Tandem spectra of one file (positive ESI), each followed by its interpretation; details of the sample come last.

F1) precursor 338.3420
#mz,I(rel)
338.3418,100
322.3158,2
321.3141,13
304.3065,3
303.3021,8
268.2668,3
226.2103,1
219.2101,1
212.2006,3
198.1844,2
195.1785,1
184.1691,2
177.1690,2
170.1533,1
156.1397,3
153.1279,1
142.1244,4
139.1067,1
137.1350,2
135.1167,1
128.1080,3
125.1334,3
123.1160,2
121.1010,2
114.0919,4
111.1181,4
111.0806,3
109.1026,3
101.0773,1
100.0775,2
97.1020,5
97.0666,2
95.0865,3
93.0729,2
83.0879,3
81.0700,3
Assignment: A weak lead: FA 22:1 amide, C22H43NO, [M+H]+. A better scan would help confirm this. Elutes at 8.4 min.
Peak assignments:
- 81.0700 C6H9+
- 97.1020 C7H13+
- 111.0806 C7H11O+
- 114.0919 C6H12NO+
- 121.1010 C9H13+
- 123.1160 C9H15+
- 135.1167 C10H15+
- 153.1279 C10H17O+
- 170.1533 C10H20NO+
- 184.1691 C11H22NO+
- 198.1844 C12H24NO+
- 212.2006 C13H26NO+
- 303.3021 C22H39+ (H2O + NH3 lost)
- 321.3141 C22H41O+ (NH3 lost)
- 338.3418 precursor

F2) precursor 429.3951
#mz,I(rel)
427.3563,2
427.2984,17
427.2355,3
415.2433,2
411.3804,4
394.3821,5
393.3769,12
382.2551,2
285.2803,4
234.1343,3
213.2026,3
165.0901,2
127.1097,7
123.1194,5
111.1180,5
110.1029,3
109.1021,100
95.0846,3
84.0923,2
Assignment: The ion is C26H53O4+. A better scan would help confirm this. Elutes at 8.4 min.

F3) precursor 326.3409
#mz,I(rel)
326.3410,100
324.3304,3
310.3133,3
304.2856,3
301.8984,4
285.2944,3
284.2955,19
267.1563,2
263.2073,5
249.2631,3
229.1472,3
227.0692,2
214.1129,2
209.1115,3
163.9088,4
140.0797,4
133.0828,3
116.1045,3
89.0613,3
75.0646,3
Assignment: Best ion formula, uncertain: C21H44NO+. Elutes at 8.4 min.

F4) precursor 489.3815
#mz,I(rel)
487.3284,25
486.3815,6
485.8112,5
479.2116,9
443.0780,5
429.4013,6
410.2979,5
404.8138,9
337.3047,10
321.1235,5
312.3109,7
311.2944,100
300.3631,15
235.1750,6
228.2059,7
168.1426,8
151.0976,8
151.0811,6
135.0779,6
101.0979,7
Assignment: The ion is C27H53O7+. A better scan would help confirm this. Elutes at 8.5 min.
Peak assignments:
- 311.2944 C20H39O2+

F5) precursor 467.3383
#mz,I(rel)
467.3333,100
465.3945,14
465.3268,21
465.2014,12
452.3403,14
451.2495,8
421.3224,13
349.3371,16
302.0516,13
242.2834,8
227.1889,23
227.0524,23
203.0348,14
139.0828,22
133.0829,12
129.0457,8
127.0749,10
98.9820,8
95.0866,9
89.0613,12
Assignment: Best ion formula, uncertain: C27H47O6+. A better scan would help confirm this. Elutes at 8.5 min.

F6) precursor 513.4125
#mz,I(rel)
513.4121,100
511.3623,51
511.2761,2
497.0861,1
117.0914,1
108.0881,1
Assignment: The ion is C28H58NaO6+. This ion alone may not settle the call. Elutes at 8.5 min.

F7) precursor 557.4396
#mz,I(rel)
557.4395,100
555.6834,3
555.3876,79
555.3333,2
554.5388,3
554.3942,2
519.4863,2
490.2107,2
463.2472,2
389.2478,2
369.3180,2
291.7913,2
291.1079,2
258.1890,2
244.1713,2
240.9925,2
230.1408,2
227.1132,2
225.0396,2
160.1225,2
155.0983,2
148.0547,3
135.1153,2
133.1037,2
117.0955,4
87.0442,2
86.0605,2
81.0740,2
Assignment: Best ion formula, uncertain: C30H62NaO7+. This ion alone may not settle the call. Elutes at 8.5 min.

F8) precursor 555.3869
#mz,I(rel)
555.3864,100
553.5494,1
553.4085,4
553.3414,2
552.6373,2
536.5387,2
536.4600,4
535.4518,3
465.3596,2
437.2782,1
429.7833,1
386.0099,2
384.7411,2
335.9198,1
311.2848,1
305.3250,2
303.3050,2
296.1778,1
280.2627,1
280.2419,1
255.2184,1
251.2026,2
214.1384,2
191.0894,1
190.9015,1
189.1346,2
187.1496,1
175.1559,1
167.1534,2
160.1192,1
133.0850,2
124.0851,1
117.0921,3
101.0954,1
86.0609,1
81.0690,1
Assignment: The ion is C29H56NaO8+. This ion alone may not settle the call. Elutes at 8.5 min.

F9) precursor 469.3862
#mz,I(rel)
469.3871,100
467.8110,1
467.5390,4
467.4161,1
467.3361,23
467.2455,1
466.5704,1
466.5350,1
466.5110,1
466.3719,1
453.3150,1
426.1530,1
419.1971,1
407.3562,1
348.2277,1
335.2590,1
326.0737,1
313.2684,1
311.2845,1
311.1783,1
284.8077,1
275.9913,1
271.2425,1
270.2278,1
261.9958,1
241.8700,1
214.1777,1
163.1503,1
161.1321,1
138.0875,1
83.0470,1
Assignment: Best ion formula, uncertain: C26H54NaO5+. This ion alone may not settle the call. Elutes at 8.5 min.

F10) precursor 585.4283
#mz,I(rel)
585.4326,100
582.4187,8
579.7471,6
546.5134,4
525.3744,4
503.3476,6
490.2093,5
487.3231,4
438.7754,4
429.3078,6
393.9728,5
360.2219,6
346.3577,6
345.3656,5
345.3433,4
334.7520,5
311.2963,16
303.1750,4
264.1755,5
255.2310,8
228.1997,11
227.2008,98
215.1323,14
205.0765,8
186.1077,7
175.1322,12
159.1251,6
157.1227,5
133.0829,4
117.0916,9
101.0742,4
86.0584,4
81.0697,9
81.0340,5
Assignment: Best ion formula, uncertain: C40H57O3+. A better scan would help confirm this. Elutes at 8.5 min.
Peak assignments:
- 81.0340 C5H5O+
- 81.0697 C6H9+
- 117.0916 C6H13O2+
- 157.1227 C9H17O2+
- 175.1322 C9H19O3+
- 227.2008 C14H27O2+
- 255.2310 C16H31O2+
- 303.1750 C22H23O+
- 503.3476 C34H47O3+ (C6H10 lost)
- 525.3744 C37H49O2+ (C3H8O lost)
- 585.4326 precursor
Candidates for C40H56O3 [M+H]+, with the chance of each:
- Antheraxanthin, CC(C=CC=C(C)C=CC1=C(C)CC(O)CC1(C)C)=CC=CC=C(C)C=CC=C(C)C=CC12OC1(C)CC(O)CC2(C)C (10%)
- Caloxanthin, CC(C=CC=C(C)C=CC1=C(C)CC(O)CC1(C)C)=CC=CC=C(C)C=CC=C(C)C=CC1=C(C)CC(O)C(O)C1(C)C (4%)
- something else (86%)

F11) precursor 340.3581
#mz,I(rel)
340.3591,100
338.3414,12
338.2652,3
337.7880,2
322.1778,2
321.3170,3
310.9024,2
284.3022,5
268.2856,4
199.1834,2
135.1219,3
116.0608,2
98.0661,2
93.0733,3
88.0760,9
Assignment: The ion is C22H46NO+. A better scan would help confirm this. Elutes at 8.6 min.

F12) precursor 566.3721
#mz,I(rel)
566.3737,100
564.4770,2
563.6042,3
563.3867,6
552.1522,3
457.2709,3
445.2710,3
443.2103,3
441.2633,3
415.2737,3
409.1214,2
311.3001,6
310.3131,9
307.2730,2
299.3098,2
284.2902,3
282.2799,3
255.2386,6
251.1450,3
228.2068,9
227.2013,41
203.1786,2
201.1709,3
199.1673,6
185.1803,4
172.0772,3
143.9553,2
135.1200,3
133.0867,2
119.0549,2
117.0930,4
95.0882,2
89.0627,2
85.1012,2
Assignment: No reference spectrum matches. No confident formula. Small ions: 85.1012 C6H13+. Elutes at 8.6 min.

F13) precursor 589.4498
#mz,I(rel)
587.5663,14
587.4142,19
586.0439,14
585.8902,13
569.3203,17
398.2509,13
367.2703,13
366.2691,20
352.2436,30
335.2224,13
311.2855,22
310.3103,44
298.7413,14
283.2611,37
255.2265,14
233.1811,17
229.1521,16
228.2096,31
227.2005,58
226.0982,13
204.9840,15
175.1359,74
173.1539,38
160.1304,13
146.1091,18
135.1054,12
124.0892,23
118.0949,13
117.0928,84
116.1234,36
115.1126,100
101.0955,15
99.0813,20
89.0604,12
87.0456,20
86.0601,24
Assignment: Best ion formula, uncertain: C36H61O6+. A better scan would help confirm this. Elutes at 8.6 min.

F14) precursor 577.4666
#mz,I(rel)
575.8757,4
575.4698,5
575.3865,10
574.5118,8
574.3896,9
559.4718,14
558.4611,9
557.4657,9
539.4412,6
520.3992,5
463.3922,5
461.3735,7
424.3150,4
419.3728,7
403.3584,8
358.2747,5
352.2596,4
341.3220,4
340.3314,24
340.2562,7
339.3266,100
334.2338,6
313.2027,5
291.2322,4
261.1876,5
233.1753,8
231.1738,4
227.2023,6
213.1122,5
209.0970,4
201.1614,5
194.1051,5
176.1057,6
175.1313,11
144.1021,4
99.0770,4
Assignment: Best ion formula, uncertain: C32H65O8+. Elutes at 8.7 min.
Peak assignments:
- 213.1122 C11H17O4+
- 231.1738 C16H23O+
- 233.1753 C12H25O4+
- 291.2322 C19H31O2+
- 339.3266 C22H43O2+
- 419.3728 C24H51O5+
Candidates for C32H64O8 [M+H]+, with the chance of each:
- CCCCCCCCCCCCCCCCCC(=O)OCCCCOCCOCCOCCOCCOCCO (10%)
- something else (90%)

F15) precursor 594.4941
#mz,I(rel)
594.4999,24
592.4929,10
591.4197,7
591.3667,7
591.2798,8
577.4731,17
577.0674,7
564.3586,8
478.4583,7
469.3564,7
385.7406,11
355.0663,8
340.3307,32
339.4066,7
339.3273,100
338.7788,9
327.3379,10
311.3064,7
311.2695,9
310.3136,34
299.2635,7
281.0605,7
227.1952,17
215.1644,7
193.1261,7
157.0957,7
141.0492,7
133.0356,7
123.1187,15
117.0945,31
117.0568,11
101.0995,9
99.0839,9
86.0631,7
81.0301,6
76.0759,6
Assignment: Best ion formula, uncertain: C32H68NO8+. This ion alone may not settle the call. Some main peaks are unassigned, so the spectrum may be mixed. Elutes at 8.7 min.

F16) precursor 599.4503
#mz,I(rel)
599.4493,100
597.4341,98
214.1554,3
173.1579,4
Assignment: Best ion formula, uncertain: C32H64NaO8+. This ion alone may not settle the call. Elutes at 8.7 min.

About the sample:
Organism or sample type: Homo sapiens
MS platform: maXis
Study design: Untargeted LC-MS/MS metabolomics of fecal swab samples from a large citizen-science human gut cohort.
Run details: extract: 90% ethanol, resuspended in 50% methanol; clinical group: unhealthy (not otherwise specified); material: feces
Dataset: AmericanGut3K dataset
